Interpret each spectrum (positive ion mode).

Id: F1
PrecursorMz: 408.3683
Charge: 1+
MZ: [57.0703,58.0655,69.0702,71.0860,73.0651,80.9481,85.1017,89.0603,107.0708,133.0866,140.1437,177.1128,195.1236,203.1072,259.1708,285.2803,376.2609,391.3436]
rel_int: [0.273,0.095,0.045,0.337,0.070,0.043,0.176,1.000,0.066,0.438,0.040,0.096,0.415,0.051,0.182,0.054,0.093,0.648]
assignment: ["C4H9+",null,"C5H9+","C5H11+","C4H9O+",null,"C6H13+",null,"C4H11O3+",null,null,null,"C8H19O5+",null,null,null,null,"C22H47O5+ (NH3 lost)"]
Annotation: Tentatively 2-[2-[2-(2-tetradecoxyethoxy)ethoxy]ethoxy]ethanol, CCCCCCCCCCCCCCOCCOCCOCCOCCO or a related isomer (C22H46O5, [M+NH4]+). Class: Organooxygen compounds. (p = 0.68). Retention 10.0 min. Energy setting: 35.
Ranked candidates for C22H46O5 [M+NH4]+: 2-[2-[2-(2-tetradecoxyethoxy)ethoxy]ethoxy]ethanol, CCCCCCCCCCCCCCOCCOCCOCCOCCO, p=0.68; none of these, p=0.32

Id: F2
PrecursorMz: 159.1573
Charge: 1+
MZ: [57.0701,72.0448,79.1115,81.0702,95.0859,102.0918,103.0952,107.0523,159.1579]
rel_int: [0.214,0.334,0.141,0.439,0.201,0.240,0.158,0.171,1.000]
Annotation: Likely formula C9H19NO ([M+H]+, ion C9H20NO+). What was isolated is the M+1 isotope of that ion. (p = 0.91). Retention 9.3 min. Energy setting: 35.

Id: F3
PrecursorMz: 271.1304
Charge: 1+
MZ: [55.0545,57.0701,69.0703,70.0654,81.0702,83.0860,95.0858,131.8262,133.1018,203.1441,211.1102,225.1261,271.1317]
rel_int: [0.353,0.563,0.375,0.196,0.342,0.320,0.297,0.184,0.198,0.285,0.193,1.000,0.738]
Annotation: Mass differences fit CH2O2 to 225.1261, C2H4O2 to 211.1102. Small ions: 133.1018 C10H13+, 95.0858 C7H11+, 83.0860 C6H11+, 81.0702 C6H9+, 70.0654 C4H8N+, 69.0703 C5H9+, 57.0701 C4H9+, 55.0545 C4H7+. Possible markers: 70.0654 (proline immonium). No formula scored well. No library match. Retention 9.7 min. Energy setting: 35.

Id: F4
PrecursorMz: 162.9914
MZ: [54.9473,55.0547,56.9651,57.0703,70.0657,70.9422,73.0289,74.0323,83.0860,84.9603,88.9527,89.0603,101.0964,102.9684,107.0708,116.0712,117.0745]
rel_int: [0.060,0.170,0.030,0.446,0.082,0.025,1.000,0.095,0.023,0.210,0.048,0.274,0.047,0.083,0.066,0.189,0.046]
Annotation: No formula scored well. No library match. The spectrum may be mixed. Retention 8.3 min. Energy setting: 35.

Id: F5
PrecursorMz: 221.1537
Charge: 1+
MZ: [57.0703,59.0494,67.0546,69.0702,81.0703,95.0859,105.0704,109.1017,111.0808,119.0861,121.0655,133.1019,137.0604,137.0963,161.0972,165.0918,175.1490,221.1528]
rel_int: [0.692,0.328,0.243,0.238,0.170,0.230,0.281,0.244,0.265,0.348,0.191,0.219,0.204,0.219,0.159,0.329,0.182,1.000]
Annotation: Mass differences fit CH2O2 to 175.1490, C4H8 to 165.0918. Small ions: 133.1019 C10H13+, 121.0655 C8H9O+, 119.0861 C9H11+, 111.0808 C7H11O+, 109.1017 C8H13+, 105.0704 C8H9+, 95.0859 C7H11+, 81.0703 C6H9+, 69.0702 C5H9+, 67.0546 C5H7+, 59.0494 C3H7O+, 57.0703 C4H9+. No formula scored well. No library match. Retention 9.9 min. Energy setting: 35.

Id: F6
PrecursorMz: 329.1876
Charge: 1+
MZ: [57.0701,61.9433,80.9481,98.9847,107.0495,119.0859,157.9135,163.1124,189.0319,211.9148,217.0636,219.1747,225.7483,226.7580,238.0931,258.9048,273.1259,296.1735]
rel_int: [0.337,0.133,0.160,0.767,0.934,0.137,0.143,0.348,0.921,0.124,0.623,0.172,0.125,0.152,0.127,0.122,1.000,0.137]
assignment: ["C4H9+",null,null,"H4O4P+","C7H7O+","C9H11+",null,"C11H15O+","C7H10O4P+",null,"C9H14O4P+","C15H23O+",null,null,null,null,"C13H22O4P+ (C4H8 lost)",null]
Annotation: [M+H]+ of C17H29O4P; best candidate, uncertain: CCOP(=O)(O)Cc1cc(C(C)(C)C)c(O)c(C(C)(C)C)c1. Class: Benzene and substituted derivatives. (p = 0.53). Retention 9.8 min. Energy setting: 35.
Ranked candidates for C17H29O4P [M+H]+: CCOP(=O)(O)Cc1cc(C(C)(C)C)c(O)c(C(C)(C)C)c1, p=0.53; 2,6-ditert-butyl-4-(dimethoxyphosphorylmethyl)phenol, COP(=O)(Cc1cc(C(C)(C)C)c(O)c(C(C)(C)C)c1)OC, p=0.04; none of these, p=0.43

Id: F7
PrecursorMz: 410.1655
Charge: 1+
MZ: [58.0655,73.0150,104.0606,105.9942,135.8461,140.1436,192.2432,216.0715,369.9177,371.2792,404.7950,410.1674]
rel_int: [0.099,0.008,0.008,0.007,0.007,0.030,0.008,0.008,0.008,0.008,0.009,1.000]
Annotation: Small ions: 140.1436 C9H18N+, 58.0655 C3H8N+. No formula scored well. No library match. Retention 9.3 min. Energy setting: 35.

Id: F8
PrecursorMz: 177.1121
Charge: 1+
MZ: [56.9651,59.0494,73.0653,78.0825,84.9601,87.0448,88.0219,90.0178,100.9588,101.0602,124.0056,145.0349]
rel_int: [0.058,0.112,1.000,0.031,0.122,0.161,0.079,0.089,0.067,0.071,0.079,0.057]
assignment: [null,"C3H7O+","C4H9O+",null,null,"C4H7O2+ (C4H10O2 lost)",null,null,null,"C5H9O2+ (C3H8O2 lost)",null,null]
Annotation: Likely formula C8H16O4 ([M+H]+, ion C8H17O4+). (p = 0.87). Retention 7.9 min. Energy setting: 35.

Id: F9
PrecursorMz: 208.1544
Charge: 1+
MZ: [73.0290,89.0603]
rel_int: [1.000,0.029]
assignment: ["C3H5O2+",null]
Annotation: [M+NH4]+ of C9H18O4; best candidate, uncertain: 2-(2-butoxyethoxy)ethyl formate, CCCCOCCOCCOC=O. (p = 0.69) The spectrum may be mixed. Retention 8.7 min. Energy setting: 35.
Ranked candidates for C9H18O4 [M+NH4]+: 2-(2-butoxyethoxy)ethyl formate, CCCCOCCOCCOC=O, p=0.69; none of these, p=0.31

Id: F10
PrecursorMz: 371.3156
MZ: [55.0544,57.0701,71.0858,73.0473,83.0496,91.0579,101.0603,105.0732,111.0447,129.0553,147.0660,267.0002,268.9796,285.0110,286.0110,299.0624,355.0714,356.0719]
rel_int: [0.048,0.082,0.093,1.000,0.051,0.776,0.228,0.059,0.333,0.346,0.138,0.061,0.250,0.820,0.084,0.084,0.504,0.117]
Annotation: The ion is C22H43O4+. Some main peaks are unassigned, so the spectrum may be mixed. The spectrum may be mixed. Retention 8.5 min. Energy setting: 35.

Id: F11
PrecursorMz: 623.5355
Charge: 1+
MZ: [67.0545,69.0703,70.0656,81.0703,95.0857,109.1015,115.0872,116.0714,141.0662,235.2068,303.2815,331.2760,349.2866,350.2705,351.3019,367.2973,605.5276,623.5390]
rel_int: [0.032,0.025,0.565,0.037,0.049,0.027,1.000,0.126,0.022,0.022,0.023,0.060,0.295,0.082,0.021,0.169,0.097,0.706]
assignment: [null,null,"C4H8N+",null,"C7H11+",null,"C5H11N2O+","C5H10NO2+",null,null,null,"C21H35N2O+","C21H37N2O2+","C21H36NO3+",null,"C21H39N2O3+","C37H69N2O4+ (H2O lost)","C37H71N2O5+ precursor"]
Annotation: Likely formula C37H70N2O5 ([M+H]+, ion C37H71N2O5+). Class: Carboxylic acids and derivatives. (p = 0.91). Retention 10.0 min. Energy setting: 35.
Ranked candidates for C37H70N2O5 [M+H]+: CCCCCCC=CC(CCCCCCC(=O)NC(CCCN)C(=O)O)OC(=O)CCCCCCCCCCCCCCC, p=0.30; none of these, p=0.70

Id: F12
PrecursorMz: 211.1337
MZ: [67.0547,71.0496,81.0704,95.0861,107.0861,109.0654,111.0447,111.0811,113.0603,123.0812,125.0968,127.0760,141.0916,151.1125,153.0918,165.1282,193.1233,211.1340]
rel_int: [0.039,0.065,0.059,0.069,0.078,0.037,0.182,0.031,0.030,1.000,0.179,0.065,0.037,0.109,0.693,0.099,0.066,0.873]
assignment: [null,"C4H7O+","C6H9+","C7H11+","C8H11+",null,"C6H7O2+",null,null,"C8H11O+ (C4H8O2 lost)","C8H13O+ (C4H6O2 lost)","C7H11O2+ (C5H8O lost)",null,"C10H15O+ (C2H4O2 lost)","C9H13O2+ (C3H6O lost)","C11H17O+ (CH2O2 lost)","C12H17O2+ (H2O lost)","C12H19O3+ precursor"]
Annotation: Likely formula C12H18O3 ([M+H]+, ion C12H19O3+). (p = 0.79). Retention 8.7 min. Energy setting: 35.

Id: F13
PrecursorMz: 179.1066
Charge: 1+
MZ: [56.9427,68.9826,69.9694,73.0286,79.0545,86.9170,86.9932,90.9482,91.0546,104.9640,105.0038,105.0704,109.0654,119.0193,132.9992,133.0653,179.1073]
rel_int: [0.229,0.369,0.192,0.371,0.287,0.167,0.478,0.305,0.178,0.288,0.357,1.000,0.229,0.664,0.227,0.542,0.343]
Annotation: Likely formula C11H14O2 ([M+H]+, ion C11H15O2+). Some main peaks are unassigned, so the spectrum may be mixed. Retention 8.9 min. Energy setting: 35.

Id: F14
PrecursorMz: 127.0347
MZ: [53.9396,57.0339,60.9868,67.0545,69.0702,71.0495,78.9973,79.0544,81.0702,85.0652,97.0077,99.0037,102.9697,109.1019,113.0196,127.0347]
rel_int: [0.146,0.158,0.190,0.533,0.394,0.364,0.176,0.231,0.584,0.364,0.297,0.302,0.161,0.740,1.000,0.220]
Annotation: Mass differences fit C2H4 to 99.0037. Small ions: 67.0545 C5H7+. No formula scored well. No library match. Retention 8.5 min. Energy setting: 35.

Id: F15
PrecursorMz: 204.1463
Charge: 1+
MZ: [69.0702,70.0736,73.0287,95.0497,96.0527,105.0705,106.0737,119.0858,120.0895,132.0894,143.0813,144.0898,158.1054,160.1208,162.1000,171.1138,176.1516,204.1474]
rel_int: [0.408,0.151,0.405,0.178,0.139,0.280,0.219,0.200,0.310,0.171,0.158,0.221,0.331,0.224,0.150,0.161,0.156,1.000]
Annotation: The ion is C14H19O+. What was isolated is the M+1 isotope of that ion. Retention 10.0 min. Energy setting: 35.

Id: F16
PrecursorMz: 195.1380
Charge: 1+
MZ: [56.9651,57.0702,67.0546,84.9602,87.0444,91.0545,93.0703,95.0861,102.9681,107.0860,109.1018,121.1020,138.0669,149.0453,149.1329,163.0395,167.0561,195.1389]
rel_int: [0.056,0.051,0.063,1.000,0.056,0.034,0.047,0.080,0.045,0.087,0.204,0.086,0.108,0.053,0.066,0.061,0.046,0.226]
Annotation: Tentative composition C12H19O2+. Some main peaks are unassigned, so the spectrum may be mixed. Retention 9.3 min. Energy setting: 35.

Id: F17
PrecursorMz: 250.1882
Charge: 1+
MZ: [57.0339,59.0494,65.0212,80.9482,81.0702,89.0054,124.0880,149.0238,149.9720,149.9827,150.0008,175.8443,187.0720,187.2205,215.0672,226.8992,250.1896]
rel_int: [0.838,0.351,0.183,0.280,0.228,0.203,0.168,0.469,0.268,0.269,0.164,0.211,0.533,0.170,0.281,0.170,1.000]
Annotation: The ion is C16H25O2+. What was isolated is the M+1 isotope of that ion. Retention 9.7 min. Energy setting: 35.

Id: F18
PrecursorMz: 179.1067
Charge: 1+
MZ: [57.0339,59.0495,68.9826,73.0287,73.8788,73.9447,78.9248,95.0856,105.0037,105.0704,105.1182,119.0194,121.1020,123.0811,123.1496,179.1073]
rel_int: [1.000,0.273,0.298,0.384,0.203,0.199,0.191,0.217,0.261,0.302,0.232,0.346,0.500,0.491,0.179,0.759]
assignment: ["C3H5O+","C3H7O+",null,"C3H5O2+",null,null,null,"C7H11+ (C4H4O2 lost)",null,"C8H9+ (C3H6O2 lost)",null,null,"C9H13+ (C2H2O2 lost)","C8H11O+ (C3H4O lost)",null,"C11H15O2+ precursor"]
Annotation: Likely formula C11H14O2 ([M+H]+, ion C11H15O2+). (p = 0.90). Retention 9.4 min. Energy setting: 35.
Ranked candidates for C11H14O2 [M+H]+: 1-phenylethyl propionate, CCC(=O)OC(C)c1ccccc1, p=0.47; none of these, p=0.53

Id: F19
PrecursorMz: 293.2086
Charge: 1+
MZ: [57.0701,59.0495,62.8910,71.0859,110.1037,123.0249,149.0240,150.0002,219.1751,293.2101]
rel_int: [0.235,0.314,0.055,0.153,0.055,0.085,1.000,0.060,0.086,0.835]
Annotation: Small ions: 71.0859 C5H11+, 59.0495 C3H7O+, 57.0701 C4H9+. Tentative formulas, best first: C16H30NaO3+ 0.24. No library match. Retention 10.3 min. Energy setting: 35.

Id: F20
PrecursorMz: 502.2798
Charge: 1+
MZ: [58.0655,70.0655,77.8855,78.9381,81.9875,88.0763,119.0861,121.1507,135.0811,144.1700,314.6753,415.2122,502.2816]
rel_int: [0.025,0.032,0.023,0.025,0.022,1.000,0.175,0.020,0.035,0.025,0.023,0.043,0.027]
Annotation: Tentative formulas, best first: C28H40NO7+ 0.79. Assuming C28H40NO7+: fragments: 415.2122 C24H31O6+, 119.0861 C9H11+. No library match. Retention 9.7 min. Energy setting: 35.

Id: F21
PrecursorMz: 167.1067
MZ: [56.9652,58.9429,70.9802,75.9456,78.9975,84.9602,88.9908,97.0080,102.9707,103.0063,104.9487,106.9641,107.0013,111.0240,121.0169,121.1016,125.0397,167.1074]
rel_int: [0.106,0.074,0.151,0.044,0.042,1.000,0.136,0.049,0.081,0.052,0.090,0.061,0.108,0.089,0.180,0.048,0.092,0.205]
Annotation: Tentative composition C10H15O2+. Some main peaks are unassigned, so the spectrum may be mixed. The spectrum may be mixed. Retention 9.1 min. Energy setting: 35.

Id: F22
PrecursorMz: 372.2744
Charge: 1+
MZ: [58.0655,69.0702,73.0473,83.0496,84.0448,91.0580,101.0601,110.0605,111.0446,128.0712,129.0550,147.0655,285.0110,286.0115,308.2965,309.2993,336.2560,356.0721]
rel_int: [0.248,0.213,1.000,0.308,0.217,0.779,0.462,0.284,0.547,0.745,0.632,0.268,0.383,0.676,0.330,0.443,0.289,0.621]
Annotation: Small ions: 129.0550 C6H9O3+, 128.0712 C6H10NO2+, 111.0446 C6H7O2+, 110.0605 C6H8NO+, 101.0601 C5H9O2+, 84.0448 C4H6NO+, 83.0496 C5H7O+, 69.0702 C5H9+, 58.0655 C3H8N+. Possible markers: 84.0448 (glutamate or glutamine fragment). No formula scored well. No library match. Retention 10.0 min. Energy setting: 35.

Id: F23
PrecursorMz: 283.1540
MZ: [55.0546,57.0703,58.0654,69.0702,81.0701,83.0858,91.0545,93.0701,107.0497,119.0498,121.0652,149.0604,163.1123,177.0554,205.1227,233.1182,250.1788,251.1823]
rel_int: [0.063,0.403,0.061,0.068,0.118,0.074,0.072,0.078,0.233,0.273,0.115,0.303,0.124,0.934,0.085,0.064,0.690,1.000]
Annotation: Tentative composition C15H23O5+. The spectrum may be mixed. Retention 9.3 min. Energy setting: 35.

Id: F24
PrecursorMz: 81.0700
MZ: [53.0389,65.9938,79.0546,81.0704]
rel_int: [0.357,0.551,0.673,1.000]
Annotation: The ion is C6H9+. May be an in-source fragment. Retention 9.9 min. Energy setting: 35.

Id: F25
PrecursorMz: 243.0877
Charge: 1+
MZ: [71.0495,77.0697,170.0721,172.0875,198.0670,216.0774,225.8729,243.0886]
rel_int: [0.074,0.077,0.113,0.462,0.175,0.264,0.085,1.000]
assignment: ["C4H7O+",null,"C10H8N3+ (C2H3NO2 lost)","C10H10N3+ (C2HNO2 lost)","C11H8N3O+ (CH3NO lost)","C11H10N3O2+ (HCN lost)",null,"C12H11N4O2+ precursor"]
Annotation: Likely lumichrome, Cc1cc2nc3[nH]c(=O)[nH]c(=O)c3nc2cc1C (C12H10N4O2, [M+H]+). Class: Pteridines and derivatives. (p = 0.79). Retention 8.5 min. Energy setting: 35.
Ranked candidates for C12H10N4O2 [M+H]+: lumichrome, Cc1cc2nc3[nH]c(=O)[nH]c(=O)c3nc2cc1C, p=0.79; Cc1cc2nc3[nH]c(=O)c(=O)[nH]c3nc2cc1C, p=0.06; 8,9-dimethyl-1H-pyrimido[5,4-c]cinnoline-2,4-dione, Cc1cc2nnc3c(=O)[nH]c(=O)[nH]c3c2cc1C, p=0.03; none of these, p=0.12

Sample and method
Source: Vibrio cholerae
MS platform: Thermo Fusion Orbitrap
Genotype: wild type
Strain: N16961 background
Method: rp pos
Material: bacterial cells
Sample metadata: sample source: Bacterial origin
Study: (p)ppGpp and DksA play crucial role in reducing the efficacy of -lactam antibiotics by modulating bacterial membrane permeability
